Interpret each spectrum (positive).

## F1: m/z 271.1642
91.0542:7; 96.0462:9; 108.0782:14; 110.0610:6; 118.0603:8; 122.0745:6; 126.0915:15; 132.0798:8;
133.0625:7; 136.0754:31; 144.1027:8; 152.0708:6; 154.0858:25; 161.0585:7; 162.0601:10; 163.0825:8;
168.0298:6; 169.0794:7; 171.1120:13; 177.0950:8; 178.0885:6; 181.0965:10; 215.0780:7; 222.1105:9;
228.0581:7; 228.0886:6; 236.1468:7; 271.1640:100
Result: Low-mass fragments fit 144.1027 C7H14NO2+, 110.0610 C6H8NO+, 91.0542 C7H7+. Ranked ion formulas (unconfirmed): C13H23N2O4+ 0.15. Eluted at 2.3 min.

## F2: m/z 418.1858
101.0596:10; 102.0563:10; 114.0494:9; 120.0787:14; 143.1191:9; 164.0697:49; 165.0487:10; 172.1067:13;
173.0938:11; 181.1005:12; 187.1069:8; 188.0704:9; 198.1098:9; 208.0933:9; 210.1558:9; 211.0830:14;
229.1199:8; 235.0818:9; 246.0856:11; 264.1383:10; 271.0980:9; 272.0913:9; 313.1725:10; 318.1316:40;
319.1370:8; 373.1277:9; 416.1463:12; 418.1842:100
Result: Neutral losses: C2H7N to 373.1277. Eluted at 1.7 min.

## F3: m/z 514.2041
102.0513:7; 110.0724:9; 114.0530:7; 132.0653:37 = C5H10NO3+; 133.0677:7; 136.0788:8; 160.0599:100 = C6H10NO4+; 161.0649:10;
168.0841:7; 184.0719:8 = C7H10N3O3+; 187.0991:11; 187.1411:11; 188.0515:8; 190.0697:7 = C7H12NO5+; 205.0958:7 = C11H13N2O2+; 208.0578:7;
224.0583:7; 261.1066:48 = C10H17N2O6+; 264.0987:7; 272.0915:7 = C15H14NO4+; 273.0779:9; 280.1154:34; 281.1274:7 = C17H17N2O2+; 307.1223:9;
316.1271:8 = C16H18N3O4+; 324.0897:8 = C11H18NO10+; 336.0645:7 = C10H14N3O10+; 514.2010:11 = precursor
Result: C22H32N3O11+; most likely C22H31N3O11 as [M+H]+. No structure assigned. Likely class: Carboxylic acids and derivatives. Eluted at 2.1 min.
Candidates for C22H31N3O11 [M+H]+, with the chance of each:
  O=C(O)CN(CCN(CC(=O)O)CC(=O)O)CCN(CC(=O)O)C(COCc1ccccc1)C(=O)O (46%)
  COc1ccc(CC(CN(CCN(CC(=O)O)CC(=O)O)CC(=O)O)N(CC(=O)O)CC(=O)O)cc1 (4%)
  O=C(O)CN(CCN(CC(=O)O)CC(=O)O)CCN(CC(=O)O)C(CCOc1ccccc1)C(=O)O (3%)
  other (47%)

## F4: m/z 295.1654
91.0566:17; 96.0447:22 = C5H6NO+; 97.0751:16 = C5H9N2+; 119.0512:28; 120.0801:22 = C8H10N+; 124.0518:16; 129.0966:26; 133.0770:35 = C8H9N2+;
136.0755:63 = C8H10NO+; 137.0798:16; 139.0399:30 = C7H7O3+; 145.0848:16 = C7H13O3+; 148.0770:17; 162.0567:16; 163.0370:17; 164.0697:38 = C9H10NO2+;
166.0482:16 = C8H8NO3+; 175.0785:17; 177.1005:22 = C10H13N2O+; 192.0959:16; 194.1197:18; 195.1109:59 = C10H15N2O2+; 197.1262:34; 200.0233:22;
237.1248:21; 260.1002:23; 293.1499:17; 295.1643:100 = precursor
Result: C15H23N2O4+; most likely C15H22N2O4 as [M+H]+. No structure assigned. This scan alone may not settle the call. Eluted at 2.0 min.

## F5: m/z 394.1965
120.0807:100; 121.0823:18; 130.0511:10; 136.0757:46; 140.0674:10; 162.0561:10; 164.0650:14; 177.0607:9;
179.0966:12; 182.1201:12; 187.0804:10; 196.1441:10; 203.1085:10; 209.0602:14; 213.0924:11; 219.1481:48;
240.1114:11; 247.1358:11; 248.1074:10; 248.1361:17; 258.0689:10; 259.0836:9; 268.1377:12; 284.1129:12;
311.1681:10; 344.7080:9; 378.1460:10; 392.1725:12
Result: Neutral losses: C6H10O4 to 248.1361. Low-mass fragments fit 120.0807 C8H10N+. Eluted at 1.8 min.

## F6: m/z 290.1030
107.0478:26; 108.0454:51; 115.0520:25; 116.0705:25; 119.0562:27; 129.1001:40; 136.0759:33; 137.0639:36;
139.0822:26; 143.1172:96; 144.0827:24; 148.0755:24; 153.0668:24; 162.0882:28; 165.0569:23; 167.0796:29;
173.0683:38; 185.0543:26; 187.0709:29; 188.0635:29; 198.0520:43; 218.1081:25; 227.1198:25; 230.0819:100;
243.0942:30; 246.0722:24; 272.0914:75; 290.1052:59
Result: Neutral losses: H2O to 272.0914, C2H4O2 to 230.0819. Low-mass fragments fit 116.0705 C5H10NO2+, 108.0454 C6H6NO+. Eluted at 2.1 min.

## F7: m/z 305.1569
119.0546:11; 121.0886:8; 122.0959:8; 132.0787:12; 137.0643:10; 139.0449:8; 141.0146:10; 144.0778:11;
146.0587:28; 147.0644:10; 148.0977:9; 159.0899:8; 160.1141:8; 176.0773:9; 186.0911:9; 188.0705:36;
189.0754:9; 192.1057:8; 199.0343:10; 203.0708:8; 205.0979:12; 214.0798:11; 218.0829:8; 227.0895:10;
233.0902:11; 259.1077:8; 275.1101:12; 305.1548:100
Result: Low-mass fragments fit 122.0959 C8H12N+. Eluted at 2.2 min.

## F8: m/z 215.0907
91.0541:17 = C7H7+; 93.0707:13 = C7H9+; 95.0865:19 = C7H11+; 105.0690:28 = C8H9+; 107.0487:19 = C7H7O+; 107.0841:24 = C8H11+; 109.0645:48 = C7H9O+; 110.0688:15;
111.0815:15 = C7H11O+; 112.0843:10; 115.0521:11; 121.0645:27 = C8H9O+; 123.0802:10 = C8H11O+; 125.0600:33 = C7H9O2+; 125.0968:14 = C8H13O+; 127.0751:10 = C7H11O2+;
128.0567:10; 133.0645:17 = C9H9O+; 134.0663:13; 135.0801:24 = C9H11O+; 137.0577:27; 140.0692:11; 143.0741:30; 144.0798:100;
149.0554:16; 155.0690:72 = C8H11O3+; 156.0761:21; 163.0725:11
Result: Best ion formula, uncertain: C10H15O5+. Eluted at 1.9 min.

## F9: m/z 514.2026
91.0540:11 = C7H7+; 110.0664:10; 114.0540:10 = C5H8NO2+; 116.0739:11; 120.0768:10 = C3H10N3O2+; 132.0651:42 = C5H10NO3+; 136.0744:14 = C8H10NO+; 144.0681:9;
153.0654:9 = C7H9N2O2+; 156.0706:11; 160.0604:100 = C6H10NO4+; 173.1265:10; 187.0990:9; 207.0657:9 = C11H11O4+; 212.0770:13 = C6H14NO7+; 236.1119:12 = C9H18NO6+;
246.1068:9 = C9H16N3O5+; 261.1055:16 = C10H17N2O6+; 267.0959:10 = C12H15N2O5+; 280.1167:27 = C14H18NO5+; 281.1210:10; 283.0812:9 = C13H15O7+; 299.0782:9; 300.0780:10;
300.0996:13; 302.1339:9 = C12H20N3O6+; 353.1175:9 = C12H21N2O10+; 368.1288:9 = C12H22N3O10+
Result: Best ion formula, uncertain: C22H32N3O11+. Likely class: Carboxylic acids and derivatives. Eluted at 1.6 min.
Candidates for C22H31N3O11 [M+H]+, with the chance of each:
  O=C(O)CN(CCN(CC(=O)O)CC(=O)O)CCN(CC(=O)O)C(COCc1ccccc1)C(=O)O (46%)
  O=C(O)CN(CCN(CC(=O)O)CC(=O)O)CCN(CC(=O)O)C(CCOc1ccccc1)C(=O)O (3%)
  other (51%)

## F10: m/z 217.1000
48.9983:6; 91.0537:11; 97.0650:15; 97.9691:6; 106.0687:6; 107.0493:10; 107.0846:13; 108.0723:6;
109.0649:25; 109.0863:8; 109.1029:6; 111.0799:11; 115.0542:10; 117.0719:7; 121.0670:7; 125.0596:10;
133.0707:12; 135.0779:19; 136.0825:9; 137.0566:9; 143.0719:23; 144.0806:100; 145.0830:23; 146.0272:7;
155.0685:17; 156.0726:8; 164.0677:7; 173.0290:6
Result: Low-mass fragments fit 115.0542 C9H7+, 91.0537 C7H7+. Eluted at 1.9 min.

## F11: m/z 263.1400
103.0534:30 = C8H7+; 104.0550:9; 115.0583:12; 120.0802:100 = C8H10N+; 121.0641:10 = C8H9O+; 121.0852:9; 130.0653:8 = C9H8N+; 144.0798:8 = C10H10N+;
144.1032:12; 145.0781:7; 146.0609:15 = C9H8NO+; 148.1118:12 = C10H14N+; 151.0732:8; 156.1005:15 = C8H14NO2+; 158.0804:7 = C7H12NO3+; 158.1037:7;
161.0601:8 = C10H9O2+; 166.0850:9 = C9H12NO2+; 169.0802:10; 170.0598:8 = C11H8NO+; 174.9747:7; 175.0680:11; 180.1088:12; 188.0685:9;
202.0853:9 = C12H12NO2+; 204.0667:14 = C11H10NO3+; 218.0853:7; 263.1404:9 = precursor
Result: C14H19N2O3+; most likely C14H18N2O3 as [M+H]+. No structure assigned. This scan alone may not settle the call. Eluted at 1.8 min.

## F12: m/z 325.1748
101.0580:10; 107.0604:12 = C6H7N2+; 108.0447:7 = C6H6NO+; 120.0786:11; 133.0645:8 = C9H9O+; 135.0432:7 = C8H7O2+; 146.0579:7; 161.1059:7 = C10H13N2+;
163.0356:6 = C4H7N2O5+; 174.0897:8 = C11H12NO+; 177.0521:8; 177.0699:7 = C14H9+; 180.0721:7; 189.0986:20; 198.1098:7; 206.0961:8 = C15H12N+;
207.1122:100 = C11H15N2O2+; 208.1147:18; 210.1117:30 = C11H16NO3+; 217.0979:8; 225.1218:17 = C11H17N2O3+; 232.0746:7; 248.0081:7; 252.1523:7;
260.0910:7; 261.1157:7; 266.1057:7; 325.1726:47 = precursor
Result: Best ion formula, uncertain: C16H25N2O5+. This spectrum alone may not be enough to confirm it. Eluted at 1.8 min.

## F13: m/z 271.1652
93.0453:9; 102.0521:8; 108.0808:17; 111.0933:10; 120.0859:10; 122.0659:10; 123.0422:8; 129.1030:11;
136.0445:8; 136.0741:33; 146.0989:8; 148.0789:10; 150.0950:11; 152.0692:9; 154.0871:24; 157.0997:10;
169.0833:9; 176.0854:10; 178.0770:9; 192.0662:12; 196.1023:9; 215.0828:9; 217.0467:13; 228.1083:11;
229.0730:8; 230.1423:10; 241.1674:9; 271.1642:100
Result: Low-mass fragments fit 154.0871 C8H12NO2+, 129.1030 C6H13N2O+, 108.0808 C7H10N+. Ranked ion formulas (unconfirmed): C13H23N2O4+ 0.15. Eluted at 2.1 min.

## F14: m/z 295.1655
91.0545:15 = C7H7+; 95.0625:4; 97.0754:4 = C5H9N2+; 109.0641:4 = C7H9O+; 118.0669:6; 119.0492:26 = C8H7O+; 120.0515:5; 120.0806:4;
121.0679:3; 129.1027:4; 132.1022:5 = C6H14NO2+; 133.0754:5 = C8H9N2+; 136.0757:100 = C8H10NO+; 137.0791:14; 164.1099:3; 167.0799:4 = C8H11N2O2+;
173.0648:4; 177.1002:3; 178.0861:4; 183.1163:4; 191.0771:3; 193.0934:6; 195.1126:21 = C10H15N2O2+; 197.1257:6;
234.1437:3; 234.1641:4; 248.0923:3; 295.1645:32 = precursor
Result: [M+H]+ of C15H22N2O4; probably H-Tyr-Leu-OH, CC(C)CC(NC(=O)C(N)Cc1ccc(O)cc1)C(=O)O or a near isomer. Likely class: Carboxylic acids and derivatives. Eluted at 2.3 min.
Candidates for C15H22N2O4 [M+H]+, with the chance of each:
  H-Tyr-Ile-OH, CCC(C)C(NC(=O)C(N)Cc1ccc(O)cc1)C(=O)O (15%)
  H-Tyr-Leu-OH, CC(C)CC(NC(=O)C(N)Cc1ccc(O)cc1)C(=O)O (9%)
  other (76%)

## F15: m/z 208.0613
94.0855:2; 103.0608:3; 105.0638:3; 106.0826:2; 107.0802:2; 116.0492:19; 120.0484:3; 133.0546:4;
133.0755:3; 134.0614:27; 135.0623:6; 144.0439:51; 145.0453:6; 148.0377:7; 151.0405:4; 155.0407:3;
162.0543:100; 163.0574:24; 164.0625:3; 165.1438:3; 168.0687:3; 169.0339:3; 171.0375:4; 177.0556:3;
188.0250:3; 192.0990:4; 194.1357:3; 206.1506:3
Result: Neutral losses: C2H2O3 to 134.0614. Ranked ion formulas (unconfirmed): C10H10NO4+ 0.81. The first would be C10H9NO4 as [M+H]+. If C10H10NO4+: fragment formulas: 162.0543 C9H8NO2+, 148.0377 C8H6NO2+, 144.0439 C9H6NO+, 116.0492 C8H6N+. Eluted at 2.0 min.

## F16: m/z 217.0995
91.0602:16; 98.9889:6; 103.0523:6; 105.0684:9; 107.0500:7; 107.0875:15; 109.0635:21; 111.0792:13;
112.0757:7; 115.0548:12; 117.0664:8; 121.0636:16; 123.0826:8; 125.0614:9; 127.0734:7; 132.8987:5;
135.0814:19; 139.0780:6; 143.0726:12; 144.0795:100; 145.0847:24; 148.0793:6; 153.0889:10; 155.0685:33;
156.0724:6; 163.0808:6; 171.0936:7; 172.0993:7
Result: Low-mass fragments fit 135.0814 C9H11O+, 115.0548 C9H7+, 107.0500 C7H7O+. Eluted at 1.9 min.

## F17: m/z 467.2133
102.0532:15; 112.0760:16 = C6H10NO+; 119.0880:16; 120.0807:100 = C8H10N+; 130.0456:16; 136.0770:26; 158.0850:28; 160.0897:20;
168.0650:37 = C8H10NO3+; 169.0640:16 = C12H9O+; 185.0932:23; 203.1028:60 = C8H15N2O4+; 204.1034:15; 207.1165:21 = C16H15+; 209.1356:20; 212.1107:16;
225.0711:18; 226.0804:16 = C9H12N3O4+; 229.1530:20 = C11H21N2O3+; 231.0981:44 = C9H15N2O5+; 237.1244:51 = C12H17N2O3+; 238.1299:16; 239.0845:15 = C19H11+; 241.1485:19 = C7H21N4O5+;
271.1149:18; 291.1137:16 = C18H15N2O2+; 338.0976:17 = C14H16N3O7+; 368.1603:16 = C20H22N3O4+
Result: Best ion formula, uncertain: C21H31N4O8+. Eluted at 2.2 min.

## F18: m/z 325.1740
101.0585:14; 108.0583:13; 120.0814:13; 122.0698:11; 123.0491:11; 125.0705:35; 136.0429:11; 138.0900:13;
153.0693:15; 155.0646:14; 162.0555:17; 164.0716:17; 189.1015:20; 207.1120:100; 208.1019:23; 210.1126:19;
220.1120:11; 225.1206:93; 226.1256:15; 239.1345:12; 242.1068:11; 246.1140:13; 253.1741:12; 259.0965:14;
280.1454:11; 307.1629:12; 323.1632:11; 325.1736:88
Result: Neutral losses: H2O to 307.1629. Low-mass fragments fit 120.0814 C8H10N+. Eluted at 1.6 min.

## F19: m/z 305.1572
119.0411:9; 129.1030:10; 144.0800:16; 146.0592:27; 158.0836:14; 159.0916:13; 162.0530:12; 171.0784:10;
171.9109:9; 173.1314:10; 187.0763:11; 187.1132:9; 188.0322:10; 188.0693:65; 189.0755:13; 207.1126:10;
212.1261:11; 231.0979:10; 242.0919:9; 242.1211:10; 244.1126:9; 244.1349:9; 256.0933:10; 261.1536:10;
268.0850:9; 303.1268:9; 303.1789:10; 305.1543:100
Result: Low-mass fragments fit 129.1030 C6H13N2O+. Eluted at 2.2 min.

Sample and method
The study covers: Homo sapiens, Rattus norvegicus
Instrument: maXis
Preparation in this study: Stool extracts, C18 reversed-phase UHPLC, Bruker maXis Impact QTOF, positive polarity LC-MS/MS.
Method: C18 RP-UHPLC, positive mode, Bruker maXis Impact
Material: stool
Title: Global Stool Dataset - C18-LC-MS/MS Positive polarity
